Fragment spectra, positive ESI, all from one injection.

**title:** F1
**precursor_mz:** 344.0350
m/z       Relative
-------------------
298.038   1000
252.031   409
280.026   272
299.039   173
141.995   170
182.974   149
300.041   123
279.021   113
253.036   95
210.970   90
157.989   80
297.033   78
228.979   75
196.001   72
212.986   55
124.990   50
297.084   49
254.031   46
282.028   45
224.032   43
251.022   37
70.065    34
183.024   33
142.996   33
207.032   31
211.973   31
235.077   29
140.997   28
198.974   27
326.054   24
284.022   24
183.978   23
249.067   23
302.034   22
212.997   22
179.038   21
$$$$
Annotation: Reads as metal adduct ion. Retention 1.1 min.

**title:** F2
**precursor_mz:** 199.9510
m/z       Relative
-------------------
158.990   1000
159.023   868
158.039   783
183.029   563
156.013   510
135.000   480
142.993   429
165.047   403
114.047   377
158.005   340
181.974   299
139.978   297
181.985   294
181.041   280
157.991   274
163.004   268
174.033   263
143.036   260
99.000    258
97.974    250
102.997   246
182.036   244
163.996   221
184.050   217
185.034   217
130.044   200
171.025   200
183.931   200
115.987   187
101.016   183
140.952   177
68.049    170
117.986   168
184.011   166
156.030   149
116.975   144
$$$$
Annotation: No formula scored well. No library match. Retention 1.2 min.

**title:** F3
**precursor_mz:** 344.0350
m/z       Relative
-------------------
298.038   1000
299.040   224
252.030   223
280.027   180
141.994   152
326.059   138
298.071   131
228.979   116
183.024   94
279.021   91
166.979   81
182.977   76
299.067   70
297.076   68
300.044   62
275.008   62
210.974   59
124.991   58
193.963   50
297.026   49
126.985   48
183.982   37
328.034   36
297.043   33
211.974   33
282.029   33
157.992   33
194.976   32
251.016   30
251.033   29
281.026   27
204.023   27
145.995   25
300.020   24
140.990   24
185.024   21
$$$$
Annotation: Reads as metal adduct ion. Retention 1.0 min.

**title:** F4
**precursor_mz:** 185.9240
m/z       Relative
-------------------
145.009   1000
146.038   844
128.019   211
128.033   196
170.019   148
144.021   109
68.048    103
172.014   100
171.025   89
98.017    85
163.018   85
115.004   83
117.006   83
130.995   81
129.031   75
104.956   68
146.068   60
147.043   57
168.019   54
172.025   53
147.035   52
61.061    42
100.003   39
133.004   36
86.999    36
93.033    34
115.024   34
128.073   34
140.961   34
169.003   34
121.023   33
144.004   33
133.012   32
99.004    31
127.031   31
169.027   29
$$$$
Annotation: No formula scored well. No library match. Retention 1.2 min.

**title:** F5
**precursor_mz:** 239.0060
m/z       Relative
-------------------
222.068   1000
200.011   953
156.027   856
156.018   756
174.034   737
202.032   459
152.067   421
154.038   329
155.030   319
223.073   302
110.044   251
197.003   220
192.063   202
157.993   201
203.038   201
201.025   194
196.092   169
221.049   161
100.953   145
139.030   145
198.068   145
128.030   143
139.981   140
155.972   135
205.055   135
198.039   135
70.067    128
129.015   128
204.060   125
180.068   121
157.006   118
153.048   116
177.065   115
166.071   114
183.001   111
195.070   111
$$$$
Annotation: No formula scored well. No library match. Retention 1.1 min.

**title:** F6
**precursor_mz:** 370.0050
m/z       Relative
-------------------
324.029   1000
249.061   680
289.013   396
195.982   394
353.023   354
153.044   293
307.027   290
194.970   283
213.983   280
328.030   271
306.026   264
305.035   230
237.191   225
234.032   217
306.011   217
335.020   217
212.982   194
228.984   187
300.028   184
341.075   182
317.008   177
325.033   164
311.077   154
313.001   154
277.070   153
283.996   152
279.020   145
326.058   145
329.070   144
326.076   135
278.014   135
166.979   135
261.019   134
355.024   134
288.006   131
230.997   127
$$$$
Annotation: Probably not a sample metabolite as such: iron adduct ion, FeC13H16NO6S+. A better scan would help confirm this. Retention 1.0 min.

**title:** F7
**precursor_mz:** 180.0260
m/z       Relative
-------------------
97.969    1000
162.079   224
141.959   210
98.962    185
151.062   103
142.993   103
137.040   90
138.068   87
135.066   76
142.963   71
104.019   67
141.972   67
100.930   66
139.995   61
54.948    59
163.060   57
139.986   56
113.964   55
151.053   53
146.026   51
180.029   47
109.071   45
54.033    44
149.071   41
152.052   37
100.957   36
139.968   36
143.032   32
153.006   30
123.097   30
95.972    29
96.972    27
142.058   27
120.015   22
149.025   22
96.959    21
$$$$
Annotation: Reads as inorganic or metal-containing ion. A better scan would help confirm this. Retention 1.3 min.

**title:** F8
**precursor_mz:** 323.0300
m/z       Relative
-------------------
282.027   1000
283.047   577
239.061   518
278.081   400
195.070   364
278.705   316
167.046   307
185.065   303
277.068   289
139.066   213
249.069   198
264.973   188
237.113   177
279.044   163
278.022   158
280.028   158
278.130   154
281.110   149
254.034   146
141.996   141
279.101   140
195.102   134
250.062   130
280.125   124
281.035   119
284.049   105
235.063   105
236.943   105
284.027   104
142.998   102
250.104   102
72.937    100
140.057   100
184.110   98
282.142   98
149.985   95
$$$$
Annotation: Low-mass fragments fit 142.998 C5H3O5+. No formula scored well. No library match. Retention 1.1 min.

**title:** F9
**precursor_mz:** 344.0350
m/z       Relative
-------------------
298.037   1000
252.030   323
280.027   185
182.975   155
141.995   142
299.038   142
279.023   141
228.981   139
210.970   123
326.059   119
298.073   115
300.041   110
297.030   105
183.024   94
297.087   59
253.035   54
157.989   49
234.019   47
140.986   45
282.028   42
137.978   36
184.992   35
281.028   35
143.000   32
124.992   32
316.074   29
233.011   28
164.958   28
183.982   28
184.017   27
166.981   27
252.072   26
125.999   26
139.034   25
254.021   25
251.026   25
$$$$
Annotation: Reads as metal adduct ion. Retention 1.0 min.

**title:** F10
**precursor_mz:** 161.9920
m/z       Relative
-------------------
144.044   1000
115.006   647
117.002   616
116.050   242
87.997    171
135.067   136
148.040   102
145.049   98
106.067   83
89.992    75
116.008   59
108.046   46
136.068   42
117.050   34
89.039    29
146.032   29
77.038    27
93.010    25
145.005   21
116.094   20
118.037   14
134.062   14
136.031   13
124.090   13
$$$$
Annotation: No formula scored well. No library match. Retention 1.1 min.

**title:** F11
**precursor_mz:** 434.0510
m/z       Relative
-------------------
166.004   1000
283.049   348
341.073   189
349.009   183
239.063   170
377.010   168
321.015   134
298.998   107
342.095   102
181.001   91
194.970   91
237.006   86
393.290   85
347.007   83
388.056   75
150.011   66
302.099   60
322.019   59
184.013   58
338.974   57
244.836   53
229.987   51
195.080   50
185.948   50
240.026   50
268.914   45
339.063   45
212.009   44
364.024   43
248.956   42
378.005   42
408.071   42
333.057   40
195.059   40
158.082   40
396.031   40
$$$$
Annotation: Ranked ion formulas (unconfirmed): C14H16N3O11S+ (score 0.15, explains 80%). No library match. Retention 1.1 min.

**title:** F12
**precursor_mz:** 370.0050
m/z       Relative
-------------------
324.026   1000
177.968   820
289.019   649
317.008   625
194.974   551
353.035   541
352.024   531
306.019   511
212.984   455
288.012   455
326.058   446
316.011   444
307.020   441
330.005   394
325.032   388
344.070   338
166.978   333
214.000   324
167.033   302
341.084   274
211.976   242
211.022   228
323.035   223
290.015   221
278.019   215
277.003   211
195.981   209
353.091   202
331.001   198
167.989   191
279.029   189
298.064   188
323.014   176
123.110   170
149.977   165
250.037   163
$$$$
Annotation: Probably not a sample metabolite as such: iron adduct ion, FeC13H16NO6S+. A better scan would help confirm this. Retention 1.0 min.

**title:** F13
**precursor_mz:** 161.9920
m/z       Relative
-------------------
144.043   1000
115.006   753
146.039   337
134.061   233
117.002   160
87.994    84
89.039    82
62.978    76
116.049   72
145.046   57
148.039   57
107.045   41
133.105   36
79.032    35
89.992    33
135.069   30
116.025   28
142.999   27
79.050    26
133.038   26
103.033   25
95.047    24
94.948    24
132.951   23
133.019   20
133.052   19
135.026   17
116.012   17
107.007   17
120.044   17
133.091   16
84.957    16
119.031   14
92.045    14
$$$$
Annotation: No formula scored well. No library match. Retention 1.1 min.

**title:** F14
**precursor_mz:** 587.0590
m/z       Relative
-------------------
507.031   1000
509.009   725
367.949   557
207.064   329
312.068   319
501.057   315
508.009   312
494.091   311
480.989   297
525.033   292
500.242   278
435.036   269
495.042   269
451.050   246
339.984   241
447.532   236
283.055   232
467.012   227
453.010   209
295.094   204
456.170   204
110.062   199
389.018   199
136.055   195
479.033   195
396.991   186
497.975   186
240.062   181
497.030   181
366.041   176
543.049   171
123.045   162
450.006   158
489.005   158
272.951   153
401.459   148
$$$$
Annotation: Mass differences fit C3H2O3 to 501.057. Low-mass fragments fit 123.045 C7H7O2+. No formula scored well. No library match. Retention 1.1 min.

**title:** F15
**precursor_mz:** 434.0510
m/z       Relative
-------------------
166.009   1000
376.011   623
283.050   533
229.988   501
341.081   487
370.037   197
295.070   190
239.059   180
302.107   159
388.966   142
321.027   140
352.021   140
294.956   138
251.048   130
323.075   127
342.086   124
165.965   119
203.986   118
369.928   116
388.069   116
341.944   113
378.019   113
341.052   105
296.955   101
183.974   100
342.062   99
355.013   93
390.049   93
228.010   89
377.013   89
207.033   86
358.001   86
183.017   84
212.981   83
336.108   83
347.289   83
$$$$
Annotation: No formula scored well. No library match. Retention 1.1 min.

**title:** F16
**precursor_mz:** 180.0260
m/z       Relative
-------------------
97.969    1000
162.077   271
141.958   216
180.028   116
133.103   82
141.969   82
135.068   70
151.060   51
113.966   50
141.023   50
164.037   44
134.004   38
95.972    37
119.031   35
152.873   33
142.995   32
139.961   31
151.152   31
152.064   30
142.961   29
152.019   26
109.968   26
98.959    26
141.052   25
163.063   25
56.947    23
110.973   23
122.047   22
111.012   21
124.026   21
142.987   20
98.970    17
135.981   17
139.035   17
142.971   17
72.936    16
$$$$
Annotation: Reads as inorganic or metal-containing ion. Retention 1.3 min.

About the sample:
Source: Lecanicillium psalliotae
Acquired on: Xevo TQ MS
Strain: H35
Medium: brown rice
Project: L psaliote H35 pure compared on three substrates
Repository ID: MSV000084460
